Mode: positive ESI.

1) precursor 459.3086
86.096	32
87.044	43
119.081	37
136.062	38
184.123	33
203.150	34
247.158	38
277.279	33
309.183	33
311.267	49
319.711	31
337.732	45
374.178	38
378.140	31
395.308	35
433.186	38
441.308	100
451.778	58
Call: Low-mass fragments fit 87.044 C4H7O2+, 86.096 C5H12N+. RT = 336 s

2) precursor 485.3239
121.100	21	C9H13+
167.104	21
187.147	75	C14H19+
189.162	33	C14H21+
201.162	13	C15H21+
203.180	21	C15H23+
235.164	14
247.167	22	C16H23O2+
261.181	15
393.323	37
395.308	13
411.325	100	C28H43O2+ (C2H2O3 lost)
412.331	42
421.309	16	C29H41O2+ (CH2O2 + H2O lost)
439.319	37	C29H43O3+ (CH2O2 lost)
440.319	18
457.331	52	C29H45O4+ (CO lost)
458.334	16
Call: Ion formula probably C30H45O5+. Estimated probability 0.83. RT = 329 s

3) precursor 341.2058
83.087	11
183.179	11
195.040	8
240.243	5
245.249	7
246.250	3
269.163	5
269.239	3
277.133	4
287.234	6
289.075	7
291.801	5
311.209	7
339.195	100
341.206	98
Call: Ion formula C20H30NaO3+; adduct and structure open. This ion alone may not settle the call. RT = 347 s

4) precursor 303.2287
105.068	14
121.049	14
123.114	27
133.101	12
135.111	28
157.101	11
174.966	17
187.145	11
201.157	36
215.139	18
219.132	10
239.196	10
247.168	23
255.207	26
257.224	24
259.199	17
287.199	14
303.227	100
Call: Losses from the precursor: CH2O2 to 257.224, C4H8 to 247.168. Low-mass fragments fit 135.111 C5H15N2O2+. RT = 340 s

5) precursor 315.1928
145.102	2	C11H13+
147.076	2
147.111	1
157.067	2
173.093	1
185.131	1
187.110	32	C13H15O+
188.112	4
199.108	3
209.131	5	C16H17+
213.130	2
227.143	2	C16H19O+ (C4H8O2 lost)
242.211	1
253.191	1
269.190	4	C19H25O+ (CH2O2 lost)
271.205	2	C19H27O+ (CO2 lost)
299.205	2
315.194	100	C20H27O3+ precursor
Call: Tentatively CC(C)c1ccc2c(c1)C(=O)CC1C(C)(C(=O)O)CCCC21C or a related isomer (C20H26O3, [M+H]+). Estimated probability 0.62. RT = 344 s.
Ranked candidates for C20H26O3 [M+H]+: CC(C)c1ccc2c(c1)C(=O)CC1C(C)(C(=O)O)CCCC21C 0.30 | other 0.70

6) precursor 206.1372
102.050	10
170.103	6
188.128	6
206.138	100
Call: Ion formula probably C9H20NO4+. RT = 347 s

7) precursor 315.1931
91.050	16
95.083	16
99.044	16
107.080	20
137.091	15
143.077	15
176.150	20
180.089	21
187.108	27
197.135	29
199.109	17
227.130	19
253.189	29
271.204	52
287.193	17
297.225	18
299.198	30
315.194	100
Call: Ion formula probably C20H27O3+. A better scan would help confirm this. Much of the strong signal is not assigned to this ion. RT = 345 s

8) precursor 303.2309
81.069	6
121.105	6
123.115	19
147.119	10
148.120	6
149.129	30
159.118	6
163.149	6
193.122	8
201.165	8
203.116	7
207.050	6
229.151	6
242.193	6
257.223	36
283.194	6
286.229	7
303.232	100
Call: Ion formula C20H31O2+; adduct and structure open. RT = 344 s

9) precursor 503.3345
177.164	8	C13H21+
187.147	28	C14H19+
189.162	13	C14H21+
201.163	14	C15H21+
227.179	9	C17H23+
237.188	8
247.162	8
393.312	21	C28H41O+
398.319	7
411.323	50	C28H43O2+ (C2H4O4 lost)
412.333	15
421.305	10	C29H41O2+ (CH6O4 lost)
439.315	33
457.325	100
458.335	40
459.337	7
485.323	10	C30H45O5+ (H2O lost)
486.325	10
Call: Likely formula C30H46O6 ([M+H]+, ion C30H47O6+). Estimated probability 0.84. RT = 330 s.
Ranked candidates for C30H46O6 [M+H]+: CC1(C)CCC2(C(=O)O)CCC3(C)C(=CCC4C(C)(CC(=O)O)C(C(C)(C)C(=O)O)CCC43C)C2C1 0.14 | Medicagenic acid, CC1(C)CCC2(C(=O)O)CCC3(C)C(=CCC4C5(C)CC(O)C(O)C(C)(C(=O)O)C5CCC43C)C2C1 0.08 | C=C(C)C1CCC2(C(=O)O)CCC3(C)C(CCC4C(C)(CC(=O)O)C(C(C)(C)C(=O)O)CCC43C)C12 0.04 | other 0.74

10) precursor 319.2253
139.070	1
147.116	2	C11H15+
165.125	3
185.144	1
189.123	1
191.140	5
199.150	1	C15H19+
217.157	4	C15H21O+
218.165	1
231.171	1
245.219	1
255.208	6	C19H27+ (CH2O2 + H2O lost)
273.219	18	C19H29O+ (CH2O2 lost)
274.222	3
301.212	6
317.161	1
317.204	1
319.224	100	C20H31O3+ precursor
Call: Likely formula C20H30O3 ([M+H]+, ion C20H31O3+). Estimated probability 0.88. RT = 349 s.
Ranked candidates for C20H30O3 [M+H]+: Isosteviol, CC12CCC3C(CCC4C(C)(C(=O)O)CCCC34C)(CC1=O)C2 0.10 | Steviol, C=C1CC23CCC4C(C)(C(=O)O)CCCC4(C)C2CCC1(O)C3 0.06 | other 0.84

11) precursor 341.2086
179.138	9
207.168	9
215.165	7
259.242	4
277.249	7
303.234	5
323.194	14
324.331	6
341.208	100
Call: Ion formula C20H30NaO3+; adduct and structure open. This ion alone may not settle the call. RT = 349 s

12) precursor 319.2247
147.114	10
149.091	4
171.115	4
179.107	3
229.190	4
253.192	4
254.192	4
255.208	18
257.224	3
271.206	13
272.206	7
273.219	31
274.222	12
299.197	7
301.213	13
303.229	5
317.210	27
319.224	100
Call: Ion formula probably C20H31O3+. RT = 346 s

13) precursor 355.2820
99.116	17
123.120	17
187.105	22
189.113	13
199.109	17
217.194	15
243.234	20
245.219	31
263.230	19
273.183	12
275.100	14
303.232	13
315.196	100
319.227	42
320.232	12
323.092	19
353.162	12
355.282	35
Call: Ion formula C21H39O4+; adduct and structure open. A better scan would help confirm this. Much of the strong signal is not assigned to this ion. RT = 341 s

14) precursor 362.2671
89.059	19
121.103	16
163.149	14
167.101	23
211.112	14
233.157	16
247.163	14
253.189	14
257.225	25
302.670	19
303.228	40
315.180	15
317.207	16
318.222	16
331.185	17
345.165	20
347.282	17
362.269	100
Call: Ion formula probably C22H36NO3+. A better scan would help confirm this. Much of the strong signal is not assigned to this ion. RT = 335 s

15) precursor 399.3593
121.103	11
131.067	10
136.922	9
239.235	10	C16H31O+
247.127	10
285.131	8
296.291	100	C19H38NO+
297.290	26	C18H37N2O+
319.281	19
339.129	9
341.203	36
342.137	10
342.218	10
355.146	10
357.170	11
357.201	9
378.180	9
379.314	16
Call: Ion formula probably C23H47N2O3+. Estimated probability 0.67. RT = 350 s.
Ranked candidates for C23H46N2O3 [M+H]+: pendecamaine, CCCCCCCCCCCCCCCC(=O)NCCC[N+](C)(C)CC(=O)[O-] 0.49 | other 0.51

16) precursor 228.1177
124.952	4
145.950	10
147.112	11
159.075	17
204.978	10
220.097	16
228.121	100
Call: Ion formula probably C9H19NNaO4+. This ion alone may not settle the call. RT = 347 s

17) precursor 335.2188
105.066	12
119.082	6
131.082	8
159.116	21	C12H15+
167.103	8
197.132	8
201.162	29	C15H21+
213.168	12
243.137	9
243.210	6	C18H27+ (C2H4O4 lost)
249.145	11	C15H21O3+ (C5H10O lost)
259.166	33	C17H23O2+ (C3H8O2 lost)
260.171	10
271.205	26	C19H27O+ (CH2O2 + H2O lost)
289.216	16	C19H29O2+ (CH2O2 lost)
299.197	12	C20H27O2+ (2 H2O lost)
317.210	29	C20H29O3+ (H2O lost)
335.219	100	C20H31O4+ precursor
Call: Likely formula C20H30O4 ([M+H]+, ion C20H31O4+). Estimated probability 0.79. RT = 336 s

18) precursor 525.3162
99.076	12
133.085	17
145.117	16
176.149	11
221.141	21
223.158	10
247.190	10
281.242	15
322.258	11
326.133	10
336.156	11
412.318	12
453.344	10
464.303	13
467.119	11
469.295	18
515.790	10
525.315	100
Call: Ion formula C30H46NaO6+; adduct and structure open. This ion alone may not settle the call. RT = 331 s

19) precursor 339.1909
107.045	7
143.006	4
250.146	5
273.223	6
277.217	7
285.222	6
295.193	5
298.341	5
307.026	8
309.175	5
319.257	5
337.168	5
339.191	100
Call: Ion formula C20H28NaO3+; adduct and structure open. This ion alone may not settle the call. RT = 348 s

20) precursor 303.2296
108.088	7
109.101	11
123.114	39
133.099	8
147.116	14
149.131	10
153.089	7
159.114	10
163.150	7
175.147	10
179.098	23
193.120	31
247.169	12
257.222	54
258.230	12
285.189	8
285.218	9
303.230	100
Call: Ion formula probably C20H31O2+. RT = 343 s

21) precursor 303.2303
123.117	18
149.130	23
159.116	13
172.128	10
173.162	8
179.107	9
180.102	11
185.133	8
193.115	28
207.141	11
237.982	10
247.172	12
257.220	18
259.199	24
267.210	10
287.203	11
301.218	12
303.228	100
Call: Ion formula probably C20H31O2+. RT = 341 s

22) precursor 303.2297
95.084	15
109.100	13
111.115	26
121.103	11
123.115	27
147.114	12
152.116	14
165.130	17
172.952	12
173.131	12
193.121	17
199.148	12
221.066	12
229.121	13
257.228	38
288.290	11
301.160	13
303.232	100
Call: Ion formula probably C20H31O2+. RT = 337 s

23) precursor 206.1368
99.101	7
170.109	3
188.127	15	C9H18NO3+ (H2O lost)
190.121	6
206.137	100	C9H20NO4+ precursor
Call: Ion formula probably C9H20NO4+. Estimated probability 0.60. RT = 348 s.
Ranked candidates for C9H19NO4 [M+H]+: Dexpanthenol, CC(C)(CO)C(O)C(=O)NCCCO 0.37 | other 0.63

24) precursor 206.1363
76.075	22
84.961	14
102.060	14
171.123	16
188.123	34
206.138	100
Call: Ion formula probably C9H20NO4+. A better scan would help confirm this. RT = 337 s

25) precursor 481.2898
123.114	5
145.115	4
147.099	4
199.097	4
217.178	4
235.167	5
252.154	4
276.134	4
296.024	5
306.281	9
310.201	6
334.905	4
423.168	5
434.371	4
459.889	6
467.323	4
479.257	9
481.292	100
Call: Ion formula probably C28H42NaO5+. This ion alone may not settle the call. RT = 332 s

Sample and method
Organism or sample type: Homo sapiens
Mass spectrometer: maXis
Preparation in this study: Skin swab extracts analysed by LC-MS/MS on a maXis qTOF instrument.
Material: skin swab extract
Study: skin swabs
